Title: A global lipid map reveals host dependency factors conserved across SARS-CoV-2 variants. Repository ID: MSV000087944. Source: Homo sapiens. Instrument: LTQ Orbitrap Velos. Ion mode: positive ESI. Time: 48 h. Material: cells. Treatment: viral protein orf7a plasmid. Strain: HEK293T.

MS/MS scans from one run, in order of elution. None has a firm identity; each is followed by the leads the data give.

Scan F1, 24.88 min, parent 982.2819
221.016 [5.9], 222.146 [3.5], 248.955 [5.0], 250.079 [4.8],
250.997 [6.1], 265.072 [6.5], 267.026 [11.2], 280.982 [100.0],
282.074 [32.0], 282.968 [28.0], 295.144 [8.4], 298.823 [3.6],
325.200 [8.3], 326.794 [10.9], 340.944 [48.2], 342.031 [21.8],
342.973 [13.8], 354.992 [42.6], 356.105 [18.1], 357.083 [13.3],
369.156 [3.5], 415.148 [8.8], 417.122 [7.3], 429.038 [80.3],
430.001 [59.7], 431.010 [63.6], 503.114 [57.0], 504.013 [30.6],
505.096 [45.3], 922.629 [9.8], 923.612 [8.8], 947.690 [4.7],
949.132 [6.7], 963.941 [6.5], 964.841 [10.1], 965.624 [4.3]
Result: Likely siloxane background ion. This scan alone may not settle the call.

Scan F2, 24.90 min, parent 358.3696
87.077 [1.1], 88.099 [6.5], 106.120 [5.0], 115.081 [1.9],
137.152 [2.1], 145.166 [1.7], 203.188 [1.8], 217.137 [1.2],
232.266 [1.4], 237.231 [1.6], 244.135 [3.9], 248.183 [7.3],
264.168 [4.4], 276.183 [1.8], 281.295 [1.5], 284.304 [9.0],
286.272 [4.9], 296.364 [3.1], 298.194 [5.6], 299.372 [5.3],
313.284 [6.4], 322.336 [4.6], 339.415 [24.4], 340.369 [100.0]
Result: Best ion formula, uncertain: C22H48NO2+.

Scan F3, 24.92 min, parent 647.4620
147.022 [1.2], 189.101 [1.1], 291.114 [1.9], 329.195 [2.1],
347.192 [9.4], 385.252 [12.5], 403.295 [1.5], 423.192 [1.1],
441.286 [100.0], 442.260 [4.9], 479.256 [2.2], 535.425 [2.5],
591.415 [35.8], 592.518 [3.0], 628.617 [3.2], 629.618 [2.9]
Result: Composition C42H64O3P+; not identified further. This scan alone may not settle the call. Much of the strong signal is not assigned to this ion.

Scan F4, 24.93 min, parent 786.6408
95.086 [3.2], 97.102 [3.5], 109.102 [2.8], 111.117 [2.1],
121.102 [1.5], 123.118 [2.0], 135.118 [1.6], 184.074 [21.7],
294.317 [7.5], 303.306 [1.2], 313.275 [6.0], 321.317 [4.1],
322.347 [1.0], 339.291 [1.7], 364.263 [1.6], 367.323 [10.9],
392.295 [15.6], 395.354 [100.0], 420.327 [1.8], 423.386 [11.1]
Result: A weak lead: PE O-40:2, C45H88NO7P, [M+H]+.
Peaks:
  m/z 423.386 C27H51O3+
  m/z 395.354 C25H47O3+
  m/z 392.295 C20H43NO4P+
  m/z 367.323 C23H43O3+
  m/z 321.317 C22H41O+
  m/z 313.275 C19H37O3+
  m/z 294.317 C20H40N+
  m/z 184.074 C5H15NO4P+

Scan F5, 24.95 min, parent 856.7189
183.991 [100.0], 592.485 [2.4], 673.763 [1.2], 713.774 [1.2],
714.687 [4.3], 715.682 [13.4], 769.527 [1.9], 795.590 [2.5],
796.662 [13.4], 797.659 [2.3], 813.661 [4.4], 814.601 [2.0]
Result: Best ion formula, uncertain: C50H99NO7P+. This scan alone may not settle the call.

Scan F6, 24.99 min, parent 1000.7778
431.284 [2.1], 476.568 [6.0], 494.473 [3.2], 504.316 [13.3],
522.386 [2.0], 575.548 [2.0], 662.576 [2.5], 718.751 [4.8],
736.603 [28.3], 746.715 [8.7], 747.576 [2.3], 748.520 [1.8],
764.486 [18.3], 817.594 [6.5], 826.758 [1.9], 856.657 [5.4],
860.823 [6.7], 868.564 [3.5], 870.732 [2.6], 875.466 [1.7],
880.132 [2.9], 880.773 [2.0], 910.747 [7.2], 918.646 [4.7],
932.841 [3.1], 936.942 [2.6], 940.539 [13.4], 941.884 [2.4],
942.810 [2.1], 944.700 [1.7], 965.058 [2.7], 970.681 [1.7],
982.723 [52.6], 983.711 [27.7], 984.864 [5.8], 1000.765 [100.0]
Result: Best ion formula, uncertain: C60H107NO8P+. This scan alone may not settle the call.

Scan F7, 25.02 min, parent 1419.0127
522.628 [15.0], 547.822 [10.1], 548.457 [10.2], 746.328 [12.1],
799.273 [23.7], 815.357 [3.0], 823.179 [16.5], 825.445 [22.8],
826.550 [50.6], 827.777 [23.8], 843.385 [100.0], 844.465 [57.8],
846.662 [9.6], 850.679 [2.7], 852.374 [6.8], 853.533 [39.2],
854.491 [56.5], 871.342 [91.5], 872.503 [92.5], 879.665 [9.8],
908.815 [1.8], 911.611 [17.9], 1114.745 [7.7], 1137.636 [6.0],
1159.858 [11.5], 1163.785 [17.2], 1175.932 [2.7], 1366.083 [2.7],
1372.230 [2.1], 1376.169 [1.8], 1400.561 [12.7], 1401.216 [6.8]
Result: Best ion formula, uncertain: C77H146NO17P2+. Much of the strong signal is not assigned to this ion.

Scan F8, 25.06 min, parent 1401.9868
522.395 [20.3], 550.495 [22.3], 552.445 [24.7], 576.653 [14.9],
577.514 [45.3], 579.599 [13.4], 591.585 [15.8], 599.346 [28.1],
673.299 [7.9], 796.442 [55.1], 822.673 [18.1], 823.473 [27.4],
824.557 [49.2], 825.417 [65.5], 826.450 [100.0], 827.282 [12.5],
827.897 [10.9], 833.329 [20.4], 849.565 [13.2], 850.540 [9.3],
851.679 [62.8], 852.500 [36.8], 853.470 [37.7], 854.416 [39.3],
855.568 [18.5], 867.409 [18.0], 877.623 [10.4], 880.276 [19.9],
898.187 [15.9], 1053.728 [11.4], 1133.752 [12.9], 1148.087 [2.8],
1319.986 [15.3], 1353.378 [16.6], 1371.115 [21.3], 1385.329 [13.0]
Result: Best ion formula, uncertain: C77H143O17P2+. This ion alone may not settle the call. Much of the strong signal is not assigned to this ion.

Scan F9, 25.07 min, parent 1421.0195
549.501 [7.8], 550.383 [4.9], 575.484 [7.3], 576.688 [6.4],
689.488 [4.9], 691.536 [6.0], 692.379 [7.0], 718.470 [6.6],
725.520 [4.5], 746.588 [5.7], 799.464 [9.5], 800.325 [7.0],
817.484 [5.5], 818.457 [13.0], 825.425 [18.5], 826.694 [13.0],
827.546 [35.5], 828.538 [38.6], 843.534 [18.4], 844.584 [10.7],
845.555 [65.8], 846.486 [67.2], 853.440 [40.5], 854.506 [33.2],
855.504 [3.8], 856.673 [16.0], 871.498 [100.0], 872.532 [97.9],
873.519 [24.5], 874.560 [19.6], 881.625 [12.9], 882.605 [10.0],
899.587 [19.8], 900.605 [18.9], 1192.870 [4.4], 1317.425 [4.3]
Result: Best ion formula, uncertain: C77H146NO17P2+. What was isolated is the M+2 isotope of that ion.

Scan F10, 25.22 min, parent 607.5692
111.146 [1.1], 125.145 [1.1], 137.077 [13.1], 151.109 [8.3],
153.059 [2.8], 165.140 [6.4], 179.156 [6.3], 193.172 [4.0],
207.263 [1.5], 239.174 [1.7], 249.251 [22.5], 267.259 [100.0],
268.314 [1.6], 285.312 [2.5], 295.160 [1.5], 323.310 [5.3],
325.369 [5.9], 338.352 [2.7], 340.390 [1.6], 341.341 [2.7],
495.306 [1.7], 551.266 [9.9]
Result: Composition C39H75O4+; not identified further. This scan alone may not settle the call. Much of the strong signal is not assigned to this ion.

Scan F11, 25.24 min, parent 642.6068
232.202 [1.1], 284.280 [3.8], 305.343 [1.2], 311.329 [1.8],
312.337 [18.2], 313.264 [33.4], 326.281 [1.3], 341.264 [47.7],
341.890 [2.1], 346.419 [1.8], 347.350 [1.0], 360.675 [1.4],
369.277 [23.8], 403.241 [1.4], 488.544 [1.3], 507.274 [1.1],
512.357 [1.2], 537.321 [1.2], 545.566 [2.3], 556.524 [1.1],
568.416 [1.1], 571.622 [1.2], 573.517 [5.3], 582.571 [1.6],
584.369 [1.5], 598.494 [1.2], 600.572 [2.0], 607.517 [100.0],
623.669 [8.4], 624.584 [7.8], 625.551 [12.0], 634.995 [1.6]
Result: Best ion formula, uncertain: C39H80NO5+. Much of the strong signal is not assigned to this ion.

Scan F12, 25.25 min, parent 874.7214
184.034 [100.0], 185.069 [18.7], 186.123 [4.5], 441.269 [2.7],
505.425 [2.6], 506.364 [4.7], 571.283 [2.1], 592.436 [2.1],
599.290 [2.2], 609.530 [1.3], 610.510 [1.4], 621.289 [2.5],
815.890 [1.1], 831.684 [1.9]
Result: Best ion formula, uncertain: C50H99NO8P+. What was isolated is the M+2 isotope of that ion.

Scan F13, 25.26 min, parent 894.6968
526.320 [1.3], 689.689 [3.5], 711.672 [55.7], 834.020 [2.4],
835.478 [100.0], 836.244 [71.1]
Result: Best ion formula, uncertain: C50H98NNaO8P+. This ion alone may not settle the call. Much of the strong signal is not assigned to this ion.

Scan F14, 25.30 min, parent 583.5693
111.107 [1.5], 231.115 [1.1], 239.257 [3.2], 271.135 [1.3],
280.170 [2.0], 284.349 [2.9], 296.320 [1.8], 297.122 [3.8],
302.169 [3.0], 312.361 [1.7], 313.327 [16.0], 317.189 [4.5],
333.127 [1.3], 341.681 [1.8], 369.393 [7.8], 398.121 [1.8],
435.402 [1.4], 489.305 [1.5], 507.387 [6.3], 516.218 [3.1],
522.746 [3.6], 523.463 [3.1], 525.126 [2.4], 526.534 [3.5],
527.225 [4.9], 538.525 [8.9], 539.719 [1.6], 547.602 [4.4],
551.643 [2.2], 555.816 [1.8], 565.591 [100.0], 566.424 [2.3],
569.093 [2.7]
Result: Composition C37H75O4+; not identified further. This scan alone may not settle the call. Much of the strong signal is not assigned to this ion.

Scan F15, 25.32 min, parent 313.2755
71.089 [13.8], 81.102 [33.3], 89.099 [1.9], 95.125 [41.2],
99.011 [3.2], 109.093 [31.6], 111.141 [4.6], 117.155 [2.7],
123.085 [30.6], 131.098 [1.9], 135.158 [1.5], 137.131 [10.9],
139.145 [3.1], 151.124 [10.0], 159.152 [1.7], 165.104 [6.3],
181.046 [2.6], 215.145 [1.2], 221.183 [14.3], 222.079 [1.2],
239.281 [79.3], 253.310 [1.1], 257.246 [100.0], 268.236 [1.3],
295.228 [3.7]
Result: Best ion formula, uncertain: C19H37O3+. This scan alone may not settle the call. Much of the strong signal is not assigned to this ion.

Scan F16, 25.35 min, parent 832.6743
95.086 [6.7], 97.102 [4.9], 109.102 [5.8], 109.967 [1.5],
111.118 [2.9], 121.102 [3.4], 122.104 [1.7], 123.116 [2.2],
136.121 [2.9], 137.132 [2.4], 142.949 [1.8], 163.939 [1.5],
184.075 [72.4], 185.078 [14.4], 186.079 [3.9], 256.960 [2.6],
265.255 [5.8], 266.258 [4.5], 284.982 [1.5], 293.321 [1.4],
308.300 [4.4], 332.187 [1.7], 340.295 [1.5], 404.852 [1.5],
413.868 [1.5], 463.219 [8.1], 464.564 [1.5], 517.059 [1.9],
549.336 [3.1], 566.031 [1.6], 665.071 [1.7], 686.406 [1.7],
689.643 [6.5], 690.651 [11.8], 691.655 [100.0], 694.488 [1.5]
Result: Best ion formula, uncertain: C47H93NO8P+. What was isolated is the M+2 isotope of that ion.
